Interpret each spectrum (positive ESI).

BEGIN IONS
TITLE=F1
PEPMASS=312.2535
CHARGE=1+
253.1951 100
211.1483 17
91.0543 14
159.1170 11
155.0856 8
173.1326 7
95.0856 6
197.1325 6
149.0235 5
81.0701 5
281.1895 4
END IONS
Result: Ion formula C18H34NO3+; adduct and structure open. This ion alone may not settle the call. Much of the strong signal is not assigned to this ion. RT 5.3 min.

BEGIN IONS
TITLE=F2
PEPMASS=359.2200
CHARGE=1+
317.2087 100 C18H30NaO3+
163.0756 69 C10H11O2+
359.2197 41 C20H32NaO4+ (precursor)
318.2121 27
105.0336 24 C7H5O+
81.0702 8 C6H9+
95.0856 7 C7H11+
319.2205 7
71.0859 6 C5H11+
57.0704 6 C4H9+
67.0547 5 C5H7+
93.0699 5 C7H9+
141.1274 5 C9H17O+
121.0648 4 C8H9O+
END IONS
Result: Best ion formula, uncertain: C20H32NaO4+. This ion alone may not settle the call. Estimated probability 0.60. RT 5.3 min.

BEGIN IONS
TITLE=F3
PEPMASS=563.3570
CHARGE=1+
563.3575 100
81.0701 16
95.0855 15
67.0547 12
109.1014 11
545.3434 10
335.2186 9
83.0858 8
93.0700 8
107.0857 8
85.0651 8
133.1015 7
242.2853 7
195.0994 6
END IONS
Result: Low-mass fragments fit 133.1015 C10H13+, 109.1014 C8H13+, 107.0857 C8H11+, 95.0855 C7H11+, 93.0700 C7H9+, 85.0651 C5H9O+, 83.0858 C6H11+, 81.0701 C6H9+, 67.0547 C5H7+. Formula candidates: C27H51N2O10+, score 0.12. RT 5.3 min.

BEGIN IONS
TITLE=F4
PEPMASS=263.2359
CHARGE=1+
263.2368 100 C18H31O+ (precursor)
95.0856 70 C7H11+
81.0701 61 C6H9+
245.2265 57 C18H29+
109.1013 52 C8H13+
67.0546 35 C5H7+
121.1012 29 C9H13+
133.1013 25 C10H13+
123.1169 23 C9H15+
147.1173 19 C11H15+
57.0704 19 C4H9+
135.1169 18 C10H15+
149.1324 18 C11H17+
119.0856 18 C9H11+
END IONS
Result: Ion formula C18H31O+; adduct and structure open. Class: Fatty Acyls. Estimated probability 1.00. RT 5.3 min.

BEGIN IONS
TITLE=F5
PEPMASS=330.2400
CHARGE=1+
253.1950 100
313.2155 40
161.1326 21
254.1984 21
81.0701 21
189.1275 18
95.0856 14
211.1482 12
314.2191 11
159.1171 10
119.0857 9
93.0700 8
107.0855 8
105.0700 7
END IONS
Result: Low-mass fragments fit 161.1326 C12H17+, 119.0857 C9H11+, 107.0855 C8H11+, 105.0700 C8H9+, 95.0856 C7H11+, 93.0700 C7H9+, 81.0701 C6H9+. RT 5.3 min.

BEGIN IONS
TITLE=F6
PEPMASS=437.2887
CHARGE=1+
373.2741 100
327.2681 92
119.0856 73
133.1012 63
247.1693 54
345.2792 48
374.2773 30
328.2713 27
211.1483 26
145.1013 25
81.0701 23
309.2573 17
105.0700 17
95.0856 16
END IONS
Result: Mass differences fit CH2O2 + H2O to 373.2741. Formula candidates: C25H41O6+, score 0.79. Under C25H41O6+: main product ions: 373.2741 C24H37O3+, 345.2792 C23H37O2+, 327.2681 C23H35O+, 309.2573 C23H33+, 247.1693 C16H23O2+, 211.1483 C16H19+, 145.1013 C11H13+, 133.1012 C10H13+, 119.0856 C9H11+, 105.0700 C8H9+, 95.0856 C7H11+, 81.0701 C6H9+. RT 5.3 min.

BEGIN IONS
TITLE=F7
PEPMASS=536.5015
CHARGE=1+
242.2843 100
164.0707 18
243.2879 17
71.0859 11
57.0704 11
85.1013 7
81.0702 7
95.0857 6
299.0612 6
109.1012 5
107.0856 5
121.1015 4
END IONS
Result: Low-mass fragments fit 109.1012 C8H13+, 107.0856 C8H11+, 95.0857 C7H11+, 85.1013 C6H13+, 81.0702 C6H9+, 71.0859 C5H11+, 57.0704 C4H9+. Formula candidates: C34H66NO3+, score 0.34. RT 5.3 min.

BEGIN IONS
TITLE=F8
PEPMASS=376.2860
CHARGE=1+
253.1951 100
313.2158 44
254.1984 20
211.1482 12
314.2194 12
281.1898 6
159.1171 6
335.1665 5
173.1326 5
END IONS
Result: Ion C23H38NO3+, likely [M+NH4]+ of C23H34O3; structure open. Much of the strong signal is not assigned to this ion. RT 5.3 min.

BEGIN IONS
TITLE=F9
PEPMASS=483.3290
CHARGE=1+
189.1124 100 C9H17O4+
125.0961 97 C8H13O+
97.1012 76 C7H13+
81.0701 70 C6H9+
95.0856 62 C7H11+
277.2166 57 C18H29O2+
67.0546 53 C5H7+
107.0856 52 C8H11+
293.2109 42 C18H29O3+
109.1012 38 C8H13+
83.0858 36 C6H11+
71.0859 35 C5H11+
93.0699 34 C7H9+
195.1381 33 C12H19O2+
END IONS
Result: Best ion formula, uncertain: C27H47O7+. This ion alone may not settle the call. Estimated probability 0.57. RT 5.3 min.

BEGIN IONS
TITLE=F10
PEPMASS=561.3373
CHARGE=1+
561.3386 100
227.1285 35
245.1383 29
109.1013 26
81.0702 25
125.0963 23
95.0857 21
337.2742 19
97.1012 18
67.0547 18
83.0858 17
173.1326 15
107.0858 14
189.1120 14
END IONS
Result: Low-mass fragments fit 173.1326 C13H17+, 125.0963 C8H13O+, 109.1013 C8H13+, 107.0858 C8H11+, 97.1012 C7H13+, 95.0857 C7H11+, 83.0858 C6H11+, 81.0702 C6H9+, 67.0547 C5H7+. Formula candidates: C27H49N2O10+, score 0.20. RT 5.4 min.

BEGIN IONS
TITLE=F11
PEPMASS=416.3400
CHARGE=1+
109.1013 100 C8H13+
81.0700 85 C6H9+
95.0858 81 C7H11+
119.0856 78 C9H11+
93.0699 59 C7H9+
155.0105 54
107.0857 53 C8H11+
67.0546 52 C5H7+
83.0858 52 C6H11+
125.0963 44 C8H13O+
121.1013 43 C9H13+
69.0704 42 C5H9+
57.0705 41 C4H9+
97.1012 39 C7H13+
END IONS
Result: Ion C23H46NO5+, likely [M+NH4]+ of C23H42O5; structure open. Estimated probability 0.77. RT 5.3 min.

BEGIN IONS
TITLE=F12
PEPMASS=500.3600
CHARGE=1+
189.1122 100 C9H17O4+
277.2158 90 C18H29O2+
125.0962 74 C8H13O+
81.0701 63 C6H9+
97.1013 52 C7H13+
67.0546 45 C5H7+
93.0700 44 C7H9+
95.0856 41 C7H11+
295.2260 38 C18H31O3+
109.1013 34 C8H13+
83.0857 34 C6H11+
107.0856 34 C8H11+
99.0805 29 C6H11O+
71.0858 29 C5H11+
END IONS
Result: Ion C27H50NO7+, likely [M+NH4]+ of C27H46O7; structure open. Estimated probability 0.76. RT 5.3 min.

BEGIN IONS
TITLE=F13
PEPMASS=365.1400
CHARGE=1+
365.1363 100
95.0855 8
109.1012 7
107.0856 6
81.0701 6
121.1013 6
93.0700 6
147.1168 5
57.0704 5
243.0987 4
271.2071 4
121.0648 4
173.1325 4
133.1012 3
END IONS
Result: Low-mass fragments fit 173.1325 C13H17+, 147.1168 C11H15+, 133.1012 C10H13+, 121.1013 C9H13+, 109.1012 C8H13+, 107.0856 C8H11+, 95.0855 C7H11+, 93.0700 C7H9+, 81.0701 C6H9+, 57.0704 C4H9+. Formula candidates: C22H21O5+, score 0.14. RT 5.3 min.

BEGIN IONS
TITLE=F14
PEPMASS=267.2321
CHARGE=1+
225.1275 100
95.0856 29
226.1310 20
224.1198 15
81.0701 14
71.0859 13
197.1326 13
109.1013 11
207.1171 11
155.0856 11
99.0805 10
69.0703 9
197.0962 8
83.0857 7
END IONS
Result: Ion C17H31O2+, likely [M+H]+ of C17H30O2; structure open. RT 5.4 min.

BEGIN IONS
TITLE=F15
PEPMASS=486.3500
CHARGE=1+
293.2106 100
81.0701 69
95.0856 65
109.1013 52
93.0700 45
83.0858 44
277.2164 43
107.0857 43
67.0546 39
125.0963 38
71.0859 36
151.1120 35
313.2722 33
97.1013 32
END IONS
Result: Low-mass fragments fit 109.1013 C8H13+, 107.0857 C8H11+, 97.1013 C7H13+, 95.0856 C7H11+, 93.0700 C7H9+, 83.0858 C6H11+, 81.0701 C6H9+, 71.0859 C5H11+, 67.0546 C5H7+. RT 5.3 min.

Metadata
MS platform: Q Exactive
This injection: material: bedding; run type: medium control
Dataset: ONR RatStudy
Repository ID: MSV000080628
